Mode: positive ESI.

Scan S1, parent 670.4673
# LOW [up to 8%]
267.2680 [C18H35O+]	519.3771
# MID [8 to 33%]
119.0854 [C9H11+]	413.3265 [C24H45O5+]	515.3712 [C32H51O5+]	533.3846 [C32H53O6+]
# HIGH [over 33%]
653.4396 [C40H61O7+ loss of NH3]	670.4647 [C40H64NO7+ (precursor)]
-> Likely formula C40H60O7 ([M+NH4]+, ion C40H64NO7+). It comes off at 5.5 min.
Candidates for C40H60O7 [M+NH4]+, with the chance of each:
CCCCCCCCCCCCCCCCCC(=O)OCC(O)C1OC(c2ccc(C)cc2)OC2COC(c3ccc(C)cc3)OC21: 30%
CCCCCCCCCCCCCCCCCC(=O)OCC(O)C1OC(c2ccc(C)c(C)c2)OC2COC(c3ccccc3)OC21 (in silico): 3%
CCCCCCCCCCCCCCCC(=O)OCC(O)C1OC(c2ccc(CC)cc2)OC2COC(c3ccc(CC)cc3)OC21 (in silico): 3%
other: 64%

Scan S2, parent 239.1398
# LOW [up to 8%]
77.0394 [C6H5+]	80.9487	84.0823	98.9746	117.0896	123.0820	127.0514	155.0415	155.0830	197.0865	197.0957	197.1234
# MID [8 to 33%]
59.0512	180.9750	221.1607
# HIGH [over 33%]
105.0335 [C7H5O+]	163.0742 [C10H11O2+ loss of C2H8N2O]	239.1391 [C12H19N2O3+ (precursor)]
-> Ion formula probably C12H19N2O3+. A better scan would help confirm this. It comes off at 5.3 min.

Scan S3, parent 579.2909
# MID [8 to 33%]
579.2965 [C32H44NaO8+ (precursor)]
# HIGH [over 33%]
301.1398 [C16H22NaO4+]
-> Ion formula probably C32H44NaO8+. A better scan would help confirm this. It comes off at 6.6 min.

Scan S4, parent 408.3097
# LOW [up to 8%]
71.0874	113.1324	261.1482	408.3076 [C24H42NO4+ (precursor)]
# MID [8 to 33%]
167.0339 [C8H7O4+]	279.1595 [C16H23O4+]
# HIGH [over 33%]
149.0227 [C8H5O3+]	391.2844 [C24H39O4+ loss of NH3]
-> Likely formula C24H38O4 ([M+NH4]+, ion C24H42NO4+). Class: Benzene and substituted derivatives. It comes off at 5.3 min.
Candidates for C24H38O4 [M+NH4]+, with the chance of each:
Bis(2-ethylhexyl) terephthalate, CCCCC(CC)COC(=O)c1ccc(C(=O)OCC(CC)CCCC)cc1: 30%
bis(2-ethylhexyl) benzene-1,3-dicarboxylate, CCCCC(CC)COC(=O)c1cccc(C(=O)OCC(CC)CCCC)c1: 9%
dioctyl benzene-1,4-dicarboxylate, CCCCCCCCOC(=O)c1ccc(C(=O)OCCCCCCCC)cc1: 6%
bis(6-methylheptyl) benzene-1,3-dicarboxylate, CC(C)CCCCCOC(=O)c1cccc(C(=O)OCCCCCC(C)C)c1: 4%
dioctyl benzene-1,3-dicarboxylate, CCCCCCCCOC(=O)c1cccc(C(=O)OCCCCCCCC)c1: 4%
other: 47%

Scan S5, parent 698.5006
# LOW [up to 8%]
413.3256	547.3947
# MID [8 to 33%]
119.0854 [C9H11+]
# HIGH [over 33%]
681.4674 [C42H65O7+ loss of NH3]	698.4955 [C42H68NO7+ (precursor)]
-> Ion formula probably C42H68NO7+. It comes off at 6.2 min.
Candidates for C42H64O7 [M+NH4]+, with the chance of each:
CCCCCCCCCCCCCCCCCC(=O)OCC(O)C1OC(c2ccc(C)c(C)c2)OC2COC(c3ccc(C)c(C)c3)OC21: 14%
other: 86%

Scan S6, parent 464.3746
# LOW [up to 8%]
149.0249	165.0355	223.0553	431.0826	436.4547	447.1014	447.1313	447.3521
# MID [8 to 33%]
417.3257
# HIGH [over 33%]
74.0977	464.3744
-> Ion formula probably C28H50NO4+. A better scan would help confirm this. It comes off at 6.6 min.

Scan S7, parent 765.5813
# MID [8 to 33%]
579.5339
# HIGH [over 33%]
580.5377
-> Likely the lipid SM 37:2;O2 (C42H83N2O6P, [M+Na]+). Another ion of the same compound would help confirm this. It comes off at 6.4 min.

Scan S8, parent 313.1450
# LOW [up to 8%]
210.9256	222.1286	239.0618	239.0799	271.9455	296.1951
# MID [8 to 33%]
205.0857 [C12H13O3+]
# HIGH [over 33%]
91.0548 [C7H7+]	149.0226 [C8H5O3+]	313.1445 [C19H21O4+ (precursor)]
-> [M+H]+ of C19H20O4; probably Benzyl butyl phthalate, CCCCOC(=O)c1ccccc1C(=O)OCc1ccccc1 or a near isomer. Class: Benzene and substituted derivatives. It comes off at 6.7 min.
Candidates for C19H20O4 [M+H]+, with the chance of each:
Benzyl butyl phthalate, CCCCOC(=O)c1ccccc1C(=O)OCc1ccccc1: 72%
other: 28%

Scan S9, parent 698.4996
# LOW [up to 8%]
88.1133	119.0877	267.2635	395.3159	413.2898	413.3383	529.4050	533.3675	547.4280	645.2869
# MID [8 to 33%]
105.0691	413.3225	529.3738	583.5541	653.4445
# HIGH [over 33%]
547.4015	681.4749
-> Losses from the precursor: NH3 to 681.4749, C2H7N to 653.4445. No confident formula. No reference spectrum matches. It comes off at 5.8 min.

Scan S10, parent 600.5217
# LOW [up to 8%]
89.0612	133.0869	141.1245	149.0947	165.1255	177.1203	183.1392	185.1203	199.1286	210.1101	210.1654	217.1402	291.2322	565.4796 [C35H65O5+ loss of H2O + NH3]	565.4954	584.4973
# MID [8 to 33%]
277.2160 [C18H29O2+]	415.2503
# HIGH [over 33%]
295.2269 [C18H31O3+]	309.2431 [C19H33O3+]	327.2520 [C19H35O4+]	583.4938 [C35H67O6+ loss of NH3]
-> Likely formula C35H66O6 ([M+NH4]+, ion C35H70NO6+). It comes off at 6.2 min.

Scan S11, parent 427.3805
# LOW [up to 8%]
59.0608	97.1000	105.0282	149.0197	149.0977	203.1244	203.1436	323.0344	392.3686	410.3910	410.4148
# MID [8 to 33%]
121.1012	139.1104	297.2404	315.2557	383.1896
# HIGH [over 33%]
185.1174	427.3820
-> By mass alone: 121.1012 C9H13+. Candidate ion formulas, none certain: C26H51O4+, score 0.19. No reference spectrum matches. It comes off at 5.5 min.

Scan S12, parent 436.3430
# LOW [up to 8%]
71.0881	113.1339	261.0426	332.0282	354.3707	377.1264	419.3106
# MID [8 to 33%]
167.0331 [C8H7O4+]	279.1554
# HIGH [over 33%]
149.0233 [C8H5O3+]	391.2841 [C24H39O4+ loss of C2H7N]	436.3385 [C26H46NO4+ (precursor)]
-> Likely formula C26H42O4 ([M+NH4]+, ion C26H46NO4+). Class: Benzene and substituted derivatives. A better scan would help confirm this. It comes off at 6.6 min.

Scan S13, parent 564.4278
# LOW [up to 8%]
102.9856	167.1816	173.0797	211.0259 [C6H11O6S+]	285.1663 [C19H25S+]	286.1709	504.2174	547.3370
# MID [8 to 33%]
120.9955 [C3H5O3S+]	193.0166 [C6H9O5S+]	289.1822 [C15H29O3S+]	361.2033	379.2119
# HIGH [over 33%]
547.4035 [C30H59O6S+ loss of NH3]	564.4297 [C30H62NO6S+ (precursor)]
-> [M+NH4]+ of C30H58O6S; a weak lead is Propanoic acid, 3,3'-sulfonylbis-, didodecyl ester, CCCCCCCCCCCCOC(=O)CCS(=O)(=O)CCC(=O)OCCCCCCCCCCCC or something close to it. It comes off at 6.0 min.
Candidates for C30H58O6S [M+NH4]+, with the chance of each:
Propanoic acid, 3,3'-sulfonylbis-, didodecyl ester, CCCCCCCCCCCCOC(=O)CCS(=O)(=O)CCC(=O)OCCCCCCCCCCCC: 61%
other: 39%

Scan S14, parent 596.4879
# LOW [up to 8%]
57.0735	151.0413	165.0907 [C10H13O2+]	179.1069 [C11H15O2+]	193.0868	209.1534	211.0982	221.1212	235.0896	249.1548	263.1617	291.1602 [C17H23O4+]	317.1074	318.1192	327.1876	421.3308 [C26H45O4+]	463.3775 [C29H51O4+]	477.3949 [C30H53O4+]	533.4584 [C34H61O4+ loss of CH5NO2]	543.4462
# MID [8 to 33%]
207.1004 [C12H15O3+]	225.1126 [C12H17O4+]	309.1707 [C17H25O5+]	561.4502 [C35H61O5+ loss of H2O + NH3]
# HIGH [over 33%]
579.4598 [C35H63O6+ loss of NH3]	596.4886 [C35H66NO6+ (precursor)]
-> Ion formula probably C35H66NO6+. It comes off at 6.4 min.

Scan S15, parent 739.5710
# LOW [up to 8%]
737.2087
# MID [8 to 33%]
556.5061	680.4998 [C37H72NNaO6P+ loss of C3H9N]
# HIGH [over 33%]
739.5719 [C40H81N2NaO6P+ (precursor)]
-> Likely formula C40H81N2O6P ([M+Na]+, ion C40H81N2NaO6P+). Class: Sphingolipids. It comes off at 6.5 min.

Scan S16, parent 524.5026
# LOW [up to 8%]
88.1084	133.9803	224.2353	254.2454	270.2762	489.4266	489.4453	507.3275	507.4388
# MID [8 to 33%]
488.4815 [C33H62NO+ loss of 2 H2O]	524.4958
# HIGH [over 33%]
236.2350	506.4934 [C33H64NO2+ loss of H2O]
-> Tentatively the lipid Cer 33:1;O2 (C33H65NO3, [M+H]+). Another ion of the same compound would help confirm this. It comes off at 6.6 min.

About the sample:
Organism or sample type: Mus musculus
Sample: strain: C57BL/6; run type: standard; material: lipid standards
Data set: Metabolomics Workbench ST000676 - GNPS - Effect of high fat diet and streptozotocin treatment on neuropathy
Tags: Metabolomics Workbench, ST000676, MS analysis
